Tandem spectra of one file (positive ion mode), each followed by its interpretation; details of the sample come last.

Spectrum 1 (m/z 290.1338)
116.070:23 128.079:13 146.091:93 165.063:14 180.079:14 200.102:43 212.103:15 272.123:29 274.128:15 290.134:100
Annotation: Precursor loses H2O to 272.123, C6H10O5 to 128.079. Tentative formulas, best first: C11H20N3O6+ (score 0.84, explains 87%). Top candidate: [M+H]+ of C11H19N3O6. Assuming C11H20N3O6+: assigned ions: 272.123 C11H18N3O5+, 200.102 C8H14N3O3+, 165.063 C8H9N2O2+, 146.091 C5H12N3O2+, 128.079 C5H10N3O+, 116.070 C5H10NO2+. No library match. Retention time: 17 s.

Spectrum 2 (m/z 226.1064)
83.048:11[C5H7O+] 101.058:10[C5H9O2+] 106.062:7 108.043:100[C6H6NO+] 109.049:9 123.079:13 124.074:28 126.053:22[C6H8NO2+] 208.096:6[C11H14NO3+] 226.104:6[C11H16NO4+ precursor]
Annotation: C11H16NO4+; most likely C11H15NO4 as [M+H]+. No structure assigned. (p = 0.83). Retention time: 22 s.

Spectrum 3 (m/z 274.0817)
123.079:9 132.041:19[C8H6NO+] 159.056:9 187.049:100[C10H7N2O2+] 188.051:13 213.028:9 213.063:13[C12H9N2O2+] 230.056:81 231.065:13 274.084:42
Annotation: Ion formula probably C13H12N3O4+. (p = 0.56). Retention time: 178 s.

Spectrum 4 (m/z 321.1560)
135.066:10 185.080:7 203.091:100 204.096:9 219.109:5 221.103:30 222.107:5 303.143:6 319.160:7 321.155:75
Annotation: Tentative formulas, best first: C15H21N4O4+ (score 0.20, explains 85%). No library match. Retention time: 180 s.

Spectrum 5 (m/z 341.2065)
98.095:61[C6H12N+] 99.098:4 116.105:7[C6H14NO+] 124.111:20[C8H14N+] 144.101:99[C7H14NO2+] 145.105:6 170.116:100[C9H16NO2+] 171.119:12 295.200:15[C16H27N2O3+] 341.205:6[C17H29N2O5+ precursor]
Annotation: Likely Perindoprilat, CCCC(NC(C)C(=O)N1C(C(=O)O)CC2CCCCC21)C(=O)O or a close isomer (C17H28N2O5, [M+H]+). (p = 0.81). Retention time: 201 s.
Chance of each structure for C17H28N2O5 [M+H]+: Perindoprilat, CCCC(NC(C)C(=O)N1C(C(=O)O)CC2CCCCC21)C(=O)O (81%) | something else (19%)

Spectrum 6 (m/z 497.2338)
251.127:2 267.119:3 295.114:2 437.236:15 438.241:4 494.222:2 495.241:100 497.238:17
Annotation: Ion formula probably C20H42KO11+. Another ion of the same compound would help confirm this. Much of the strong signal is not assigned to this ion. Retention time: 218 s.

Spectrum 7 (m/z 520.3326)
89.058:41[C4H9O2+ (piece *CCOCCO)] 103.037:19[C4H7O3+] 123.078:10 131.071:10 133.084:100[C6H13O3+ (piece *CCOCCOCCO)] 177.112:52[C8H17O4+ (piece *CCOCCOCCOCCO)] 265.141:11[C15H21O4+] 267.116:14 271.115:18[C13H19O6+] 281.133:14[C15H21O5+]
Annotation: [M+NH4]+ of C22H46O12, probably undecaethylene glycol, OCCOCCOCCOCCOCCOCCOCCOCCOCCOCCOCCO. Class: Organooxygen compounds. (p = 0.85). Retention time: 225 s.
Chance of each structure for C22H46O12 [M+NH4]+: undecaethylene glycol, OCCOCCOCCOCCOCCOCCOCCOCCOCCOCCOCCO (85%) | something else (15%)

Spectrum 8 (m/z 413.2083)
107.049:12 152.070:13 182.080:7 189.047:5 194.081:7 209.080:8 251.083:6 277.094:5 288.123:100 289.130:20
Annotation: Ion formula probably C23H29N2O5+. A better scan would help confirm this. Retention time: 246 s.

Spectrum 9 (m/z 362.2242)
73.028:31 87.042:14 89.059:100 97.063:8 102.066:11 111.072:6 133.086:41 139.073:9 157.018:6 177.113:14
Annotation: Fragments with one fitting formula: 89.059 C4H9O2+, 87.042 C4H7O2+, 73.028 C3H5O2+. Possible markers: 89.059 (polyethylene glycol unit). Formula: undetermined. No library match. Retention time: 247 s.

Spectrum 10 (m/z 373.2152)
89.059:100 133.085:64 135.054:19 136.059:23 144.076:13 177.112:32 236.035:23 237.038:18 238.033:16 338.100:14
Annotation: Fragments with one fitting formula: 89.059 C4H9O2+. Possible markers: 89.059 (polyethylene glycol unit). Formula: undetermined. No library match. Retention time: 247 s.

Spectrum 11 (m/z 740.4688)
89.060:38[C4H9O2+] 133.085:100[C6H13O3+] 134.087:12 177.113:46 255.121:12[C13H19O5+] 403.192:11[C19H31O9+] 509.274:61 510.277:21 723.442:24 740.464:16[C32H70NO17+ precursor]
Annotation: Ion formula probably C32H70NO17+. A better scan would help confirm this. (p = 0.68). Retention time: 248 s.

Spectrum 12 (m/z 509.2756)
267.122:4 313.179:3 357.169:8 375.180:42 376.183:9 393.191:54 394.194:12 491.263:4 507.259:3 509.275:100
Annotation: Tentative formulas, best first: C25H41N4O5S+ (score 0.13, explains 97%). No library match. Retention time: 248 s.

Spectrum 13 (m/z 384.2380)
73.027:36[C3H5O2+] 80.053:13 87.043:12[C4H7O2+] 89.059:100[C4H9O2+] 102.066:17 124.080:16 133.086:59 138.093:9 177.112:16[C8H17O4+] 255.123:9[C13H19O5+]
Annotation: Ion formula probably C20H34NO6+. A better scan would help confirm this. (p = 0.75). Retention time: 250 s.

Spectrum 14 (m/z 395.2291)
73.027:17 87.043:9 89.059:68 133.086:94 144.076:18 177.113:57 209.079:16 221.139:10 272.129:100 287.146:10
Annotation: Fragments with one fitting formula: 89.059 C4H9O2+, 87.043 C4H7O2+, 73.027 C3H5O2+. Possible markers: 89.059 (polyethylene glycol unit). Formula: undetermined. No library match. Retention time: 250 s.

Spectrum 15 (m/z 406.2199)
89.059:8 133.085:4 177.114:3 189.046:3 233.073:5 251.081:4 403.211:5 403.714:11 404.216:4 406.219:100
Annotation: Ion formula probably C20H33NNaO6+. Another ion of the same compound would help confirm this. Retention time: 251 s.

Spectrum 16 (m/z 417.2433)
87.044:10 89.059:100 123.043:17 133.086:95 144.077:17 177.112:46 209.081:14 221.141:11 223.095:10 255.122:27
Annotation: Fragments with one fitting formula: 89.059 C4H9O2+, 87.044 C4H7O2+. Possible markers: 89.059 (polyethylene glycol unit). Formula: undetermined. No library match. Retention time: 253 s.

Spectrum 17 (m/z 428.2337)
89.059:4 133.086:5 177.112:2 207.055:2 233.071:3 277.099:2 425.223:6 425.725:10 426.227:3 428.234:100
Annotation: Fragments with one fitting formula: 89.059 C4H9O2+. Possible markers: 89.059 (polyethylene glycol unit). Formula: undetermined. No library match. Retention time: 254 s.

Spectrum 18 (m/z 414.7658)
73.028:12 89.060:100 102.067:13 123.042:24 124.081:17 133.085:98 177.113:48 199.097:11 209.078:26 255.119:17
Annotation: Fragments with one fitting formula: 89.060 C4H9O2+, 73.028 C3H5O2+. Possible markers: 89.060 (polyethylene glycol unit). Formula: undetermined. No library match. Retention time: 254 s.

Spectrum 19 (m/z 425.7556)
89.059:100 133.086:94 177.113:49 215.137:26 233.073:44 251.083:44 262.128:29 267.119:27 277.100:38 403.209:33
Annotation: Fragments with one fitting formula: 89.059 C4H9O2+. Possible markers: 89.059 (polyethylene glycol unit). Formula: undetermined. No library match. Retention time: 254 s.

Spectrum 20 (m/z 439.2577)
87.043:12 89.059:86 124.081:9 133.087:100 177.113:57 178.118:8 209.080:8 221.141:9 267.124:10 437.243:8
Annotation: Fragments with one fitting formula: 89.059 C4H9O2+, 87.043 C4H7O2+. Possible markers: 89.059 (polyethylene glycol unit). Formula: undetermined. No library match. Retention time: 257 s.

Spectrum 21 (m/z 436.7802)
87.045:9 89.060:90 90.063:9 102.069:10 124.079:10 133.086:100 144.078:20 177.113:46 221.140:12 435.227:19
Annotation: Fragments with one fitting formula: 89.060 C4H9O2+, 87.045 C4H7O2+. Possible markers: 89.060 (polyethylene glycol unit). Formula: undetermined. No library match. Retention time: 257 s.

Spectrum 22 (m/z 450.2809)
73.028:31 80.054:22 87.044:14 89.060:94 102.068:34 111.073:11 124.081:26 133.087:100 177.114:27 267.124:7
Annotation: Fragments with one fitting formula: 89.060 C4H9O2+, 87.044 C4H7O2+, 73.028 C3H5O2+. Possible markers: 89.060 (polyethylene glycol unit). Formula: undetermined. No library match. Retention time: 260 s.

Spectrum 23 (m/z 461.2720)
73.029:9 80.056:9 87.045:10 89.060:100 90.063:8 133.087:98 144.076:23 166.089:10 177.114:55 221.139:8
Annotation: Fragments with one fitting formula: 89.060 C4H9O2+, 87.045 C4H7O2+, 73.029 C3H5O2+. Possible markers: 89.060 (polyethylene glycol unit). Formula: undetermined. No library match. Retention time: 260 s.

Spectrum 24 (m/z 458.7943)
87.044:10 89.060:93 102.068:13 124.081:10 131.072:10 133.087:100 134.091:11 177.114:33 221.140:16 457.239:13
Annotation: Fragments with one fitting formula: 89.060 C4H9O2+, 87.044 C4H7O2+. Possible markers: 89.060 (polyethylene glycol unit). Formula: undetermined. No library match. Retention time: 261 s.

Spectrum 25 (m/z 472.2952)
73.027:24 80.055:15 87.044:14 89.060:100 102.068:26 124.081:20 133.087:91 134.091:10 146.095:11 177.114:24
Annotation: Fragments with one fitting formula: 89.060 C4H9O2+, 87.044 C4H7O2+, 73.027 C3H5O2+. Possible markers: 89.060 (polyethylene glycol unit). Formula: undetermined. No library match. Retention time: 263 s.

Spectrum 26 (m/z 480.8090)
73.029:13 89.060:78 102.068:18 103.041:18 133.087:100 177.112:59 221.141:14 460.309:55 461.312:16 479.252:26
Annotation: Fragments with one fitting formula: 89.060 C4H9O2+, 73.029 C3H5O2+. Possible markers: 89.060 (polyethylene glycol unit). Formula: undetermined. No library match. Retention time: 264 s.

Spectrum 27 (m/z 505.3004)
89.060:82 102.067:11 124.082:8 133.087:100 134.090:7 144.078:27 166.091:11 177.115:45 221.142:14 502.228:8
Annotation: Fragments with one fitting formula: 89.060 C4H9O2+. Possible markers: 89.060 (polyethylene glycol unit). Formula: undetermined. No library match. Retention time: 265 s.

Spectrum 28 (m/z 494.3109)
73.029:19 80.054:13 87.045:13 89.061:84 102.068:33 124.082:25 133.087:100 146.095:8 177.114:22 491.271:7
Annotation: Fragments with one fitting formula: 89.061 C4H9O2+, 73.029 C3H5O2+. Possible markers: 89.061 (polyethylene glycol unit). Formula: undetermined. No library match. Retention time: 266 s.

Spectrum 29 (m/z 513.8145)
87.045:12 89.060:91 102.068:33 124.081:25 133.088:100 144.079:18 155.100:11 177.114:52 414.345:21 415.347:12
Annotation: Fragments with one fitting formula: 89.060 C4H9O2+, 87.045 C4H7O2+. Possible markers: 89.060 (polyethylene glycol unit). Formula: undetermined. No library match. Retention time: 267 s.

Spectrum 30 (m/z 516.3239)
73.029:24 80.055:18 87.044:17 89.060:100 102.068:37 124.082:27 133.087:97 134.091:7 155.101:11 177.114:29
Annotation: Fragments with one fitting formula: 89.060 C4H9O2+, 87.044 C4H7O2+, 73.029 C3H5O2+. Possible markers: 89.060 (polyethylene glycol unit). Formula: undetermined. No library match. Retention time: 268 s.

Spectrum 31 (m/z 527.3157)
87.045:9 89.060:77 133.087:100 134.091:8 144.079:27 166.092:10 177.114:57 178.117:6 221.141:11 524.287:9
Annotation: Fragments with one fitting formula: 89.060 C4H9O2+. Possible markers: 89.060 (polyethylene glycol unit). Formula: undetermined. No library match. Retention time: 268 s.

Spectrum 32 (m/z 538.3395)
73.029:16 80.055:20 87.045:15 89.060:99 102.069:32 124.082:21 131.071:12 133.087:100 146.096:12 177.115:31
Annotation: Fragments with one fitting formula: 89.060 C4H9O2+, 73.029 C3H5O2+. Possible markers: 89.060 (polyethylene glycol unit). Formula: undetermined. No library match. Retention time: 271 s.

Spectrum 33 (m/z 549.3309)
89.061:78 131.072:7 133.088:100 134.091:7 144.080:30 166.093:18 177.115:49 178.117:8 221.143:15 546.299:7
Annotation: Fragments with one fitting formula: 144.080 C10H10N+, 89.061 C4H9O2+. Possible markers: 89.061 (polyethylene glycol unit). Formula: undetermined. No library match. Retention time: 271 s.

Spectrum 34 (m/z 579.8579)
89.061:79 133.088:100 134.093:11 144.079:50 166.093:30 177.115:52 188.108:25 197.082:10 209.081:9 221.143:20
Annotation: Fragments with one fitting formula: 89.061 C4H9O2+. Possible markers: 89.061 (polyethylene glycol unit). Formula: undetermined. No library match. Retention time: 274 s.

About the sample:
Study organism: Homo sapiens
Mass spectrometer: maXis
Study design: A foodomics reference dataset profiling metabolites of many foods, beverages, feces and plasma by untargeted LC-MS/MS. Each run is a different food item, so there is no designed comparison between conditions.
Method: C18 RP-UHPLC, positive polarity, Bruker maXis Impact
Extract: ethanol
Data set: CIAO C18-LC-MS/MS Positive Polarity
